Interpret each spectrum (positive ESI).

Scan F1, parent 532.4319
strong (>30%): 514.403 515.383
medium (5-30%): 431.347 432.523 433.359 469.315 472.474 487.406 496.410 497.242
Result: Tentative composition C33H58NO4+. A better scan would help confirm this. Elutes at 74.3 min.

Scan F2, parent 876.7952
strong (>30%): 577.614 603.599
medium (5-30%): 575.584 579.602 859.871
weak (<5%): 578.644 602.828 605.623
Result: Ion formula C55H106NO6+; adduct and structure open. Class: Glycerolipids. A better scan would help confirm this. Elutes at 74.8 min.

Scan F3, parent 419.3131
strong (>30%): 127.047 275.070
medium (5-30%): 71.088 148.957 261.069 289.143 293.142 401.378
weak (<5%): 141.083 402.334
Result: Ion formula C26H43O4+; adduct and structure open. A better scan would help confirm this. Some main peaks are unassigned, so the spectrum may be mixed. Elutes at 74.7 min.

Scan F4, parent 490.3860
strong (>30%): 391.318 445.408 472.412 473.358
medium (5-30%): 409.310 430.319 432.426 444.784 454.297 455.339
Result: Tentative composition C30H52NO4+. Elutes at 76.4 min.

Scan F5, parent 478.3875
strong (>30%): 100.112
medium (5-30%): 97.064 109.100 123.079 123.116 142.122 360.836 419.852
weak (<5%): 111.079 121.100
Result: Low-mass fragments fit 142.122 C8H16NO+, 123.116 C9H15+, 123.079 C8H11O+, 109.100 C8H13+, 100.112 C6H14N+, 97.064 C6H9O+. Formula candidates: C29H52NO4+ 0.42. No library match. Elutes at 75.5 min.

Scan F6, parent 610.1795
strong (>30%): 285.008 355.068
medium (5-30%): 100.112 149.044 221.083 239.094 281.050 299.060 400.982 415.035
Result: Low-mass fragments fit 149.044 C5H9O5+, 100.112 C6H14N+. Formula: undetermined. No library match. Elutes at 76.5 min.

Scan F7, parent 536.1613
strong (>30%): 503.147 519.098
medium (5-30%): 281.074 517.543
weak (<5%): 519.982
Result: Reads as siloxane background ion. A better scan would help confirm this. Elutes at 75.0 min.

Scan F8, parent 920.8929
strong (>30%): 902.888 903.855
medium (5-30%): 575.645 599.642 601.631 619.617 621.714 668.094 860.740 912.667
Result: Tentative composition C59H118NO5+. Elutes at 73.9 min.

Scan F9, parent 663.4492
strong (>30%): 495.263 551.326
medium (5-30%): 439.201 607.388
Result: Likely Tris(2,4-di-tert-butylphenyl)phosphate, CC(C)(C)c1ccc(OP(=O)(Oc2ccc(C(C)(C)C)cc2C(C)(C)C)Oc2ccc(C(C)(C)C)cc2C(C)(C)C)c(C(C)(C)C)c1 (C42H63O4P, [M+H]+). Class: Organic phosphoric acids and derivatives. Elutes at 76.2 min.
Peak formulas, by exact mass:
m/z 439.201 C26H32O4P+
m/z 495.263 C30H40O4P+
m/z 551.326 C34H48O4P+
m/z 607.388 C38H56O4P+ loss of C4H8
Chance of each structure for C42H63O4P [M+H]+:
Tris(2,4-di-tert-butylphenyl)phosphate, CC(C)(C)c1ccc(OP(=O)(Oc2ccc(C(C)(C)C)cc2C(C)(C)C)Oc2ccc(C(C)(C)C)cc2C(C)(C)C)c(C(C)(C)C)c1: 0.80
tris(3,5-ditert-butylphenyl) phosphate, CC(C)(C)c1cc(OP(=O)(Oc2cc(C(C)(C)C)cc(C(C)(C)C)c2)Oc2cc(C(C)(C)C)cc(C(C)(C)C)c2)cc(C(C)(C)C)c1: 0.04
something else: 0.16

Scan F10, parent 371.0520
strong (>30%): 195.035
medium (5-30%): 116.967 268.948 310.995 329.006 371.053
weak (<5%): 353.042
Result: Reads as metal adduct ion. Elutes at 74.1 min.

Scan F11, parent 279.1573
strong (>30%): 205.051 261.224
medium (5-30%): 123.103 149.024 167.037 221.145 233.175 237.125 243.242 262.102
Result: Ion formula C16H23O4+; adduct and structure open. A better scan would help confirm this. Some main peaks are unassigned, so the spectrum may be mixed. Elutes at 76.5 min.

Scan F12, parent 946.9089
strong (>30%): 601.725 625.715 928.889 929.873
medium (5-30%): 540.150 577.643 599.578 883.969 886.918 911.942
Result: Tentative composition C61H120NO5+. Elutes at 73.8 min.

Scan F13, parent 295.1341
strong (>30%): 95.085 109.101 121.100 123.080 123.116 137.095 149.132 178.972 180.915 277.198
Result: Low-mass fragments fit 149.132 C11H17+, 137.095 C9H13O+, 123.116 C9H15+, 123.080 C8H11O+, 121.100 C9H13+, 109.101 C8H13+, 95.085 C7H11+. Formula: undetermined. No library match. Elutes at 75.2 min.

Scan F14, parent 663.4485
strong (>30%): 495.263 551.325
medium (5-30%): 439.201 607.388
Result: Likely Tris(2,4-di-tert-butylphenyl)phosphate, CC(C)(C)c1ccc(OP(=O)(Oc2ccc(C(C)(C)C)cc2C(C)(C)C)Oc2ccc(C(C)(C)C)cc2C(C)(C)C)c(C(C)(C)C)c1 (C42H63O4P, [M+H]+). Class: Organic phosphoric acids and derivatives. Elutes at 74.0 min.
Peak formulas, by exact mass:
m/z 439.201 C26H32O4P+
m/z 495.263 C30H40O4P+
m/z 551.325 C34H48O4P+
m/z 607.388 C38H56O4P+ loss of C4H8
Chance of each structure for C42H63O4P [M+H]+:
Tris(2,4-di-tert-butylphenyl)phosphate, CC(C)(C)c1ccc(OP(=O)(Oc2ccc(C(C)(C)C)cc2C(C)(C)C)Oc2ccc(C(C)(C)C)cc2C(C)(C)C)c(C(C)(C)C)c1: 0.80
tris(3,5-ditert-butylphenyl) phosphate, CC(C)(C)c1cc(OP(=O)(Oc2cc(C(C)(C)C)cc(C(C)(C)C)c2)Oc2cc(C(C)(C)C)cc(C(C)(C)C)c2)cc(C(C)(C)C)c1: 0.04
something else: 0.16

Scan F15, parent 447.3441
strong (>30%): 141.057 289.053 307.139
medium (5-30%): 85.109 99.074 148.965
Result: Tentative composition C28H47O4+. A better scan would help confirm this. Some main peaks are unassigned, so the spectrum may be mixed. Elutes at 73.8 min.

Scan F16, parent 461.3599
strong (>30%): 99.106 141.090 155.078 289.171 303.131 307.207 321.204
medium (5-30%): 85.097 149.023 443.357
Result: Tentative composition C29H49O4+. Some main peaks are unassigned, so the spectrum may be mixed. Elutes at 75.6 min.

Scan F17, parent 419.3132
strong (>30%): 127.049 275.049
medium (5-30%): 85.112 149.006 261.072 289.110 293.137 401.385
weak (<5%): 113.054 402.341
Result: Ion formula C26H43O4+; adduct and structure open. A better scan would help confirm this. Some main peaks are unassigned, so the spectrum may be mixed. Elutes at 75.8 min.

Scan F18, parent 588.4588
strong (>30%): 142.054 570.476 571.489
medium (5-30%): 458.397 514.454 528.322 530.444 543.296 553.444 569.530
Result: Tentative composition C36H62NO5+. Elutes at 75.8 min.

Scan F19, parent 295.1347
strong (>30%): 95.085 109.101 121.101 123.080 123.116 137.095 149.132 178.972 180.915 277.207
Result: Low-mass fragments fit 149.132 C11H17+, 137.095 C9H13O+, 123.116 C9H15+, 123.080 C8H11O+, 121.101 C9H13+, 109.101 C8H13+, 95.085 C7H11+. Formula: undetermined. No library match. Elutes at 76.2 min.

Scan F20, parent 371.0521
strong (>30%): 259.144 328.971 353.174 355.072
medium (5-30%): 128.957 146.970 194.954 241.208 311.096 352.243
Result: Reads as metal adduct ion. A better scan would help confirm this. Elutes at 76.4 min.

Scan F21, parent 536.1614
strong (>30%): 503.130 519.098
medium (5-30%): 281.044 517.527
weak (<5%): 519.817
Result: Reads as siloxane background ion. A better scan would help confirm this. Elutes at 76.0 min.

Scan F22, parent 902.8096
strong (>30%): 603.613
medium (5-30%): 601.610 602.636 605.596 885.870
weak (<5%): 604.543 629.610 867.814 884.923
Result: Tentative composition C57H108NO6+. Elutes at 75.3 min.

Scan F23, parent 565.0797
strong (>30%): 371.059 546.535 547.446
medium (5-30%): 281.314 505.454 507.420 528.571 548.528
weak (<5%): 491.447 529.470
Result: Tentatively dTDP-D-glucose, Cc1cn(C2CC(O)C(COP(=O)(O)OP(=O)(O)OC3OC(CO)C(O)C(O)C3O)O2)c(=O)[nH]c1=O or a related isomer (C16H26N2O16P2, [M+H]+). Elutes at 74.0 min.

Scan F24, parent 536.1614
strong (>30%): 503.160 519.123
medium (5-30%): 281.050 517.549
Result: Reads as siloxane background ion. A better scan would help confirm this. Elutes at 74.0 min.

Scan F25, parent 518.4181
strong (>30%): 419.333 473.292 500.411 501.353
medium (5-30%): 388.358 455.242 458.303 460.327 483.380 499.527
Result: Tentative composition C32H56NO4+. A better scan would help confirm this. Elutes at 75.7 min.

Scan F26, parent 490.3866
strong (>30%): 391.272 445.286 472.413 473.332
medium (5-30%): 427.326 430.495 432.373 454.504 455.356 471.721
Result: Tentative composition C30H52NO4+. Some main peaks are unassigned, so the spectrum may be mixed. Elutes at 75.3 min.

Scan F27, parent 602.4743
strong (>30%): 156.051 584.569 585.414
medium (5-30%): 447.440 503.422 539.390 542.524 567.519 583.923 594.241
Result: Tentative composition C37H64NO5+. A better scan would help confirm this. Elutes at 75.0 min.

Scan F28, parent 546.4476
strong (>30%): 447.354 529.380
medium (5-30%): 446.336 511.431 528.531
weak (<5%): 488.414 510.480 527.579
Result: Tentative composition C34H60NO4+. A better scan would help confirm this. Some main peaks are unassigned, so the spectrum may be mixed. Elutes at 74.4 min.

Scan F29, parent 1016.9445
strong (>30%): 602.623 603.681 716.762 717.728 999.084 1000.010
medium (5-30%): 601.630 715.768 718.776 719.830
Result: Tentative composition C65H124NO6+. The selected precursor is its M+2 isotope peak. Elutes at 73.6 min.

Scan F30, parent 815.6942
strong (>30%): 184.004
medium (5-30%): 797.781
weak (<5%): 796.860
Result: Tentative composition C47H96N2O6P+. A better scan would help confirm this. Elutes at 74.9 min.

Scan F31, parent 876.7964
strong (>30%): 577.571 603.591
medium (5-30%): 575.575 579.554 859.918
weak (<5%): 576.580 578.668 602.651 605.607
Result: Ion formula C55H106NO6+; adduct and structure open. A better scan would help confirm this. Elutes at 75.9 min.

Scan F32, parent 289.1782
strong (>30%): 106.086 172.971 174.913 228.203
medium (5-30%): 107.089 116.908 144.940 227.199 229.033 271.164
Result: Formula: undetermined. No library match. Elutes at 76.3 min.

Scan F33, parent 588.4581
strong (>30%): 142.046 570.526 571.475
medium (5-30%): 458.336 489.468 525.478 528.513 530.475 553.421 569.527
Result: Tentative composition C36H62NO5+. Elutes at 73.6 min.

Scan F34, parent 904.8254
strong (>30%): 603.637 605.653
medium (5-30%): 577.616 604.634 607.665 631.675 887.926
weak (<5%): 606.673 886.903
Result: Ion formula C57H110NO6+; adduct and structure open. A better scan would help confirm this. Elutes at 74.8 min.

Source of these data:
Organism or sample type: Mus musculus
Mass spectrometer: LTQ Orbitrap Velos Pro
Study design: Lipidomics of mouse lung after infection with wild-type or mutant H7N9 influenza virus, compared with mock inoculation. Lungs were collected at 1, 2, 4 and 7 days after infection with about 5 biological replicates per group.
Method: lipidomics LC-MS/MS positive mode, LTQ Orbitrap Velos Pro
Material: lung
Time: 4 days
Study: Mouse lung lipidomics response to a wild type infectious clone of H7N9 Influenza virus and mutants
